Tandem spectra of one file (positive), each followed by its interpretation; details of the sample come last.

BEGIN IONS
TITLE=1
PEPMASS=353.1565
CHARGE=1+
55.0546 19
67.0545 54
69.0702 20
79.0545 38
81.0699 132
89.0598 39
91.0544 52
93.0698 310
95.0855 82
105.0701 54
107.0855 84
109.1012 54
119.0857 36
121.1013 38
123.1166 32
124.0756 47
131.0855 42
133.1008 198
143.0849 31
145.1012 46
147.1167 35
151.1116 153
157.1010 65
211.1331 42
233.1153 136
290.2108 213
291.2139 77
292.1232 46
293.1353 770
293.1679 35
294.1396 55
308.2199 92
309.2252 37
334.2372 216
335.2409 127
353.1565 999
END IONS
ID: Ion C16H26NaO7+, likely [M+Na]+ of C16H26O7; structure open. Estimated probability 0.90. It comes off at 248 s.
Peak formulas, by exact mass: 67.0545 C5H7+; 79.0545 C6H7+; 81.0699 C6H9+; 89.0598 C4H9O2+; 91.0544 C7H7+; 93.0698 C7H9+; 95.0855 C7H11+; 105.0701 C8H9+; 107.0855 C8H11+; 109.1012 C8H13+; 119.0857 C9H11+; 121.1013 C9H13+; 123.1166 C9H15+; 131.0855 C10H11+; 145.1012 C11H13+; 147.1167 C11H15+; 151.1116 C10H15O+; 157.1010 C12H13+ (loss of C4H13NaO7); 211.1331 C12H19O3+ (loss of C4H7NaO4); 233.1153 C12H18NaO3+ (loss of C4H8O4); 293.1353 C14H22NaO5+ (loss of C2H4O2); 353.1565 C16H26NaO7+ (precursor)

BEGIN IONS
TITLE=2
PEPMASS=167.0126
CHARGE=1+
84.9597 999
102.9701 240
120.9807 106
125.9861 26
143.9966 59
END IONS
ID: Likely inorganic or metal-containing ion. Estimated probability 0.80. It comes off at 245 s.

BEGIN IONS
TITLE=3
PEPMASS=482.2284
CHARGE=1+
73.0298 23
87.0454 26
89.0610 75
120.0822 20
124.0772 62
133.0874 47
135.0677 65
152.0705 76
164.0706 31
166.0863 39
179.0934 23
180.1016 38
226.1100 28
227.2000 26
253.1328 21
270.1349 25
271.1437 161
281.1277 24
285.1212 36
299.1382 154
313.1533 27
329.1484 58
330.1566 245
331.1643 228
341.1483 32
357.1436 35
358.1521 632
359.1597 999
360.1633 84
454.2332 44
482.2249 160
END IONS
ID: Ion C26H32N3O6+, likely [M+H]+ of C26H31N3O6; structure open. Estimated probability 0.78. It comes off at 246 s.
Peak formulas, by exact mass: 152.0705 C8H10NO2+; 271.1437 C16H19N2O2+; 299.1382 C17H19N2O3+ (loss of C9H13NO3); 329.1484 C18H21N2O4+ (loss of C8H11NO2); 330.1566 C18H22N2O4+•; 331.1643 C18H23N2O4+ (loss of C8H9NO2); 358.1521 C19H22N2O5+•; 359.1597 C19H23N2O5+ (loss of C7H9NO); 454.2332 C25H32N3O5+ (loss of CO); 482.2249 C26H32N3O6+ (precursor)

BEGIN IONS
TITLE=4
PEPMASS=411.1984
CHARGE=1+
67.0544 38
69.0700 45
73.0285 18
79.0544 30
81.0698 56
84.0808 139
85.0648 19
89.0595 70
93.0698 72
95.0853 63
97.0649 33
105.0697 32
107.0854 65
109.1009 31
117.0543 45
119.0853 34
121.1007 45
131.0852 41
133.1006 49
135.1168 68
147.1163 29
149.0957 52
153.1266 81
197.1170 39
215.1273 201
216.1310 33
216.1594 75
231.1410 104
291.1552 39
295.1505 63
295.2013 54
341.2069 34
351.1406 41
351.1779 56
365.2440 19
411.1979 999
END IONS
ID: Precursor loses C2H4O2 to 351.1779. Fragments with one fitting formula: 147.1163 C11H15+, 135.1168 C10H15+, 131.0852 C10H11+, 121.1007 C9H13+, 119.0853 C9H11+, 117.0543 C5H9O3+, 109.1009 C8H13+, 107.0854 C8H11+, 105.0697 C8H9+, 97.0649 C6H9O+, 95.0853 C7H11+, 93.0698 C7H9+, 89.0595 C4H9O2+, 85.0648 C5H9O+, 84.0808 C5H10N+, 81.0698 C6H9+, 79.0544 C6H7+, 73.0285 C3H5O2+, 69.0700 C5H9+, 67.0544 C5H7+. Commonly read as 89.0595 (polyethylene glycol unit), 84.0808 (lysine or pipecolate immonium), though other structures fit. Candidate ion formulas, none certain: C17H35N2O5S2+ 0.12. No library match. It comes off at 251 s.

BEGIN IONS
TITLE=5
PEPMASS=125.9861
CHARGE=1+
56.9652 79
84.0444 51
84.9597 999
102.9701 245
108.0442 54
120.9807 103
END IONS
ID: Reads as calcium adduct ion (CaC3H4NO2+). Estimated probability 0.65. It comes off at 245 s.

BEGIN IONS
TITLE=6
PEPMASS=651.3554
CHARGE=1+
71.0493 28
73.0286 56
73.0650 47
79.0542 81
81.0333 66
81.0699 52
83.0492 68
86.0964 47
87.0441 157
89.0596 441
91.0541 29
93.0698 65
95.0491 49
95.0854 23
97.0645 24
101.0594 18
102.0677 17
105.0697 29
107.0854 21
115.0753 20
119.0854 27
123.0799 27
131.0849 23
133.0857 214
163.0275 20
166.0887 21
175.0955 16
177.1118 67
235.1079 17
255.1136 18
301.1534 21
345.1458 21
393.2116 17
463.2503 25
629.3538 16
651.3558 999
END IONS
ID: Fragments with one fitting formula: 131.0849 C10H11+, 119.0854 C9H11+, 105.0697 C8H9+, 97.0645 C6H9O+, 95.0854 C7H11+, 95.0491 C6H7O+, 93.0698 C7H9+, 91.0541 C7H7+, 89.0596 C4H9O2+, 87.0441 C4H7O2+, 86.0964 C5H12N+, 83.0492 C5H7O+, 81.0699 C6H9+, 81.0333 C5H5O+, 79.0542 C6H7+, 73.0650 C4H9O+, 73.0286 C3H5O2+, 71.0493 C4H7O+. Commonly read as 89.0596 (polyethylene glycol unit), though other structures fit. Formula: undetermined. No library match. It comes off at 247 s.

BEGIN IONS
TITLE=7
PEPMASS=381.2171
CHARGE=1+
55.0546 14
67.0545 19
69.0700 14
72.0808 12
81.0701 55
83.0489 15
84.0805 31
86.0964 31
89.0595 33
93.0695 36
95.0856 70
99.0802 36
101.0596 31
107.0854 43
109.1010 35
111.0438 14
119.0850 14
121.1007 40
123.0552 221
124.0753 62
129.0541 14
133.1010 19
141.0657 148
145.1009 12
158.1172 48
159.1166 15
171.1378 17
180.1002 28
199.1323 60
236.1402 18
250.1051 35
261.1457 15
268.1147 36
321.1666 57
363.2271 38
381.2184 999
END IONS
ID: Fragments with one fitting formula: 171.1378 C10H19O2+, 159.1166 C12H15+, 158.1172 C8H16NO2+, 145.1009 C11H13+, 141.0657 C6H9N2O2+, 123.0552 C6H7N2O+, 121.1007 C9H13+, 119.0850 C9H11+, 109.1010 C8H13+, 107.0854 C8H11+, 101.0596 C5H9O2+, 95.0856 C7H11+, 93.0695 C7H9+, 89.0595 C4H9O2+, 86.0964 C5H12N+, 84.0805 C5H10N+, 83.0489 C5H7O+, 81.0701 C6H9+, 72.0808 C4H10N+, 69.0700 C5H9+, 67.0545 C5H7+, 55.0546 C4H7+. Candidate ion formulas, none certain: C23H29N2O3+ 0.32. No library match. It comes off at 242 s.

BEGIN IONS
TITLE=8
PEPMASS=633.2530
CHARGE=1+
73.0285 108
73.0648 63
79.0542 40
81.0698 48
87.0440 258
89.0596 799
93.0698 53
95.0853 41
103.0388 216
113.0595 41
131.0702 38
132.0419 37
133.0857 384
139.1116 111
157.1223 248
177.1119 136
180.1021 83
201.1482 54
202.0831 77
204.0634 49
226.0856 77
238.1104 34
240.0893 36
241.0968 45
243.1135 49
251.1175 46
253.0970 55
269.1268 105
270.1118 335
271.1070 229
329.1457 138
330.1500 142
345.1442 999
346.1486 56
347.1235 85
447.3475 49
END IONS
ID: Fragments with one fitting formula: 157.1223 C9H17O2+, 139.1116 C9H15O+, 103.0388 C4H7O3+, 93.0698 C7H9+, 89.0596 C4H9O2+, 87.0440 C4H7O2+, 73.0648 C4H9O+, 73.0285 C3H5O2+. Commonly read as 89.0596 (polyethylene glycol unit), though other structures fit. Formula: undetermined. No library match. It comes off at 248 s.

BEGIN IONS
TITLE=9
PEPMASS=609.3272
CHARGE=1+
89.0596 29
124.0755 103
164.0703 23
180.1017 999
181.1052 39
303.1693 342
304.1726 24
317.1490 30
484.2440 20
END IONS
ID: Best ion formula, uncertain: C33H45N4O7+. Class: Tetrapyrroles and derivatives. Estimated probability 0.87. It comes off at 250 s.
Peak formulas, by exact mass: 124.0755 C7H10NO+; 180.1017 C10H14NO2+; 303.1693 C17H23N2O3+

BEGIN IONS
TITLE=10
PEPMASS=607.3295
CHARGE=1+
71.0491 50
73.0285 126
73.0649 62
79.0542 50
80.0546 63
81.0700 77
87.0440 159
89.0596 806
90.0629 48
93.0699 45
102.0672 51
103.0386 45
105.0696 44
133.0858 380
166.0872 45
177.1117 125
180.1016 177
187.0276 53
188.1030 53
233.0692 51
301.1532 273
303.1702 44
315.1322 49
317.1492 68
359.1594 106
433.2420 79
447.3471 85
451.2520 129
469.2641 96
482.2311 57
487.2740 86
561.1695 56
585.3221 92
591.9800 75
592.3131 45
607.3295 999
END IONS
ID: Best ion formula, uncertain: C29H51O13+. This scan alone may not settle the call. Estimated probability 0.83. It comes off at 244 s.
Possible structures for C29H50O13 [M+H]+ (probability): O=Cc1ccc(OCCOCCOCCOCCOCCOCCOCCOCCOCCOCCOCCO)cc1 15%; not listed 85%
Peak formulas, by exact mass: 71.0491 C4H7O+; 73.0285 C3H5O2+; 73.0649 C4H9O+; 79.0542 C6H7+; 81.0700 C6H9+; 87.0440 C4H7O2+; 89.0596 C4H9O2+; 93.0699 C7H9+; 103.0386 C4H7O3+; 105.0696 C8H9+; 177.1117 C8H17O4+; 433.2420 C21H37O9+ (loss of C8H14O4); 451.2520 C21H39O10+ (loss of C8H12O3); 469.2641 C21H41O11+ (loss of C8H10O2); 487.2740 C21H43O12+ (loss of C8H8O); 607.3295 C29H51O13+ (precursor)

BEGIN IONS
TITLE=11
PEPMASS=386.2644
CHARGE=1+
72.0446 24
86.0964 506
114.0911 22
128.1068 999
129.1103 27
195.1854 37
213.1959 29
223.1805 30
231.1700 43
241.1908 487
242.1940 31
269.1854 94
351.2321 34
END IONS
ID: Ion C19H36N3O5+, likely [M+H]+ of C19H35N3O5; structure open. Estimated probability 0.75. It comes off at 244 s.
Peak formulas, by exact mass: 86.0964 C5H12N+; 128.1068 C7H14NO+; 231.1700 C11H23N2O3+ (loss of C8H13NO2); 241.1908 C13H25N2O2+ (loss of C6H11NO3); 269.1854 C14H25N2O3+ (loss of C5H11NO2)

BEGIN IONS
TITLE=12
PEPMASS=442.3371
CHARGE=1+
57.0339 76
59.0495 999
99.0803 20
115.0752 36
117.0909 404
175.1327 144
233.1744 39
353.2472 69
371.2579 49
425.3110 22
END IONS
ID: Likely PPG (7), CC(O)COC(C)COC(C)COC(C)COC(C)COC(C)COC(C)CO (C21H44O8, [M+NH4]+). Class: Organooxygen compounds. Estimated probability 0.86. It comes off at 250 s.
Possible structures for C21H44O8 [M+NH4]+ (probability): PPG (7), CC(O)COC(C)COC(C)COC(C)COC(C)COC(C)COC(C)CO 86%; CC(O)COCC(C)OCC(C)OCC(C)OCC(C)OCC(C)OCC(C)O 3%; not listed 11%
Peak formulas, by exact mass: 57.0339 C3H5O+; 59.0495 C3H7O+; 117.0909 C6H13O2+; 175.1327 C9H19O3+

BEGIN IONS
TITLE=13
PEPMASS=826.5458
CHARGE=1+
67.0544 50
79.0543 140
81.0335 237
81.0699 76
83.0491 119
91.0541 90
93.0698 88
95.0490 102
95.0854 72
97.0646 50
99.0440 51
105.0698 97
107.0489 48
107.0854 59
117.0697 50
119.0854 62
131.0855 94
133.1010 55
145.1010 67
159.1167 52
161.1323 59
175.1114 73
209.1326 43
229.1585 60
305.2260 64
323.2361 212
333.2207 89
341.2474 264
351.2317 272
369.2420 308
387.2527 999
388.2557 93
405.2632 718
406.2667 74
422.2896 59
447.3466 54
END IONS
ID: [2M+NH4]+ of C24H36O5; a weak lead is 3a-7,12-diketo-cholanic-acid, CC(CCC(=O)O)C1CCC2C3C(=O)CC4CC(O)CCC4(C)C3CC(=O)C12C or something close to it. Another ion of the same compound would help confirm this. Estimated probability 0.53. It comes off at 249 s.
Peak formulas, by exact mass: 67.0544 C5H7+; 79.0543 C6H7+; 81.0335 C5H5O+; 81.0699 C6H9+; 83.0491 C5H7O+; 91.0541 C7H7+; 93.0698 C7H9+; 95.0490 C6H7O+; 95.0854 C7H11+; 97.0646 C6H9O+; 99.0440 C5H7O2+; 105.0698 C8H9+; 107.0489 C7H7O+; 107.0854 C8H11+; 117.0697 C9H9+; 119.0854 C9H11+; 131.0855 C10H11+; 145.1010 C11H13+; 159.1167 C12H15+; 161.1323 C12H17+; 175.1114 C12H15O+; 209.1326 C16H17+; 229.1585 C16H21O+; 305.2260 C23H29+; 323.2361 C23H31O+; 333.2207 C24H29O+; 341.2474 C23H33O2+; 351.2317 C24H31O2+; 369.2420 C24H33O3+; 387.2527 C24H35O4+; 405.2632 C24H37O5+; 422.2896 C24H40NO5+; 447.3466 C28H47O4+

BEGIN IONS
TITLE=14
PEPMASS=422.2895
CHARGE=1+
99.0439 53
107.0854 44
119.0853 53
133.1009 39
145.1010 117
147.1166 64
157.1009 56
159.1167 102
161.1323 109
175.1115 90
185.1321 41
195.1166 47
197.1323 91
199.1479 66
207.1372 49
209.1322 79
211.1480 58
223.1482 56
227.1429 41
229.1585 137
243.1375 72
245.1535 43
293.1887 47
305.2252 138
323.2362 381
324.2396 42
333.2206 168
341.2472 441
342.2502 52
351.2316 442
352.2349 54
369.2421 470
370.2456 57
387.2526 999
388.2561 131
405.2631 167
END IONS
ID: [M+NH4]+ of C24H36O5; a weak lead is 3a-7,12-diketo-cholanic-acid, CC(CCC(=O)O)C1CCC2C3C(=O)CC4CC(O)CCC4(C)C3CC(=O)C12C or something close to it. Estimated probability 0.64. It comes off at 248 s.
Possible structures for C24H36O5 [M+NH4]+ (probability): 3a-7,12-diketo-cholanic-acid, CC(CCC(=O)O)C1CCC2C3C(=O)CC4CC(O)CCC4(C)C3CC(=O)C12C 34%; 3alpha-Hydroxy-1,7-dioxo-5beta-cholan-24-oic Acid, CC(CCC(=O)O)C1CCC2C3C(=O)CC4CC(O)CC(=O)C4(C)C3CCC12C 5%; CC(CCC(=O)O)C1CCC2C3CC(=O)C4CC(=O)CCC4(C)C3CC(O)C12C 3%; not listed 58%
Peak formulas, by exact mass: 99.0439 C5H7O2+; 107.0854 C8H11+; 119.0853 C9H11+; 145.1010 C11H13+; 147.1166 C11H15+; 157.1009 C12H13+; 159.1167 C12H15+; 161.1323 C12H17+; 175.1115 C12H15O+; 185.1321 C14H17+; 195.1166 C15H15+; 197.1323 C15H17+; 199.1479 C15H19+; 207.1372 C13H19O2+; 209.1322 C16H17+; 211.1480 C16H19+; 223.1482 C17H19+ (loss of C7H21NO5); 227.1429 C16H19O+ (loss of C8H21NO4); 229.1585 C16H21O+ (loss of C8H19NO4); 245.1535 C16H21O2+ (loss of C8H19NO3); 293.1887 C21H25O+ (loss of C3H15NO4); 305.2252 C23H29+ (loss of CH11NO5); 323.2362 C23H31O+ (loss of CH9NO4); 333.2206 C24H29O+ (loss of H11NO4); 341.2472 C23H33O2+ (loss of CH7NO3); 351.2316 C24H31O2+ (loss of H9NO3); 369.2421 C24H33O3+ (loss of 2 H2O + NH3); 387.2526 C24H35O4+ (loss of H2O + NH3); 405.2631 C24H37O5+ (loss of NH3)

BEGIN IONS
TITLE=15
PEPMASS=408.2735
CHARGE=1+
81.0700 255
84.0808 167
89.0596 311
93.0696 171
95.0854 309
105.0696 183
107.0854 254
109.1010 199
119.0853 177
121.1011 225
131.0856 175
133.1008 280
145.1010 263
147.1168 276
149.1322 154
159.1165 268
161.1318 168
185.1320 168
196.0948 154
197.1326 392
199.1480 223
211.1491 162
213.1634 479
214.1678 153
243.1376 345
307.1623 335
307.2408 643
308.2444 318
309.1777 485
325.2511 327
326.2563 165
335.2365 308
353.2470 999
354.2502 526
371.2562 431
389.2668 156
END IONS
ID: Fragments with one fitting formula: 161.1318 C12H17+, 159.1165 C12H15+, 149.1322 C11H17+, 147.1168 C11H15+, 145.1010 C11H13+, 131.0856 C10H11+, 121.1011 C9H13+, 119.0853 C9H11+, 109.1010 C8H13+, 107.0854 C8H11+, 105.0696 C8H9+, 95.0854 C7H11+, 93.0696 C7H9+, 89.0596 C4H9O2+, 84.0808 C5H10N+, 81.0700 C6H9+. Commonly read as 89.0596 (polyethylene glycol unit), 84.0808 (lysine or pipecolate immonium), though other structures fit. Formula: undetermined. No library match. It comes off at 244 s.

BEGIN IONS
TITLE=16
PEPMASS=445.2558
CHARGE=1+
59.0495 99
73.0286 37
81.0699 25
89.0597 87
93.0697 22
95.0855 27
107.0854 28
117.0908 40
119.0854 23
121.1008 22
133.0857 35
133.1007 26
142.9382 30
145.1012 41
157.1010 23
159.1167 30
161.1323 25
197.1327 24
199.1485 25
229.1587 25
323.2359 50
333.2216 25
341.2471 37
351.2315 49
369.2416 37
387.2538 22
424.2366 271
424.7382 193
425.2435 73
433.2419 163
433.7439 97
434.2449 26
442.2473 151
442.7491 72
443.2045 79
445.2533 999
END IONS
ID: Best ion formula, uncertain: C24H38NaO6+. Another ion of the same compound would help confirm this. It comes off at 247 s.

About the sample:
Sample origin: Homo sapiens
MS platform: Q Exactive
Study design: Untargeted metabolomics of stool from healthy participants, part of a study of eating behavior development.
Clinical group: healthy
Extract: ethanol-water (9:1)
Method: C18 RP-UHPLC, Q Exactive, positive mode
Material: stool
Data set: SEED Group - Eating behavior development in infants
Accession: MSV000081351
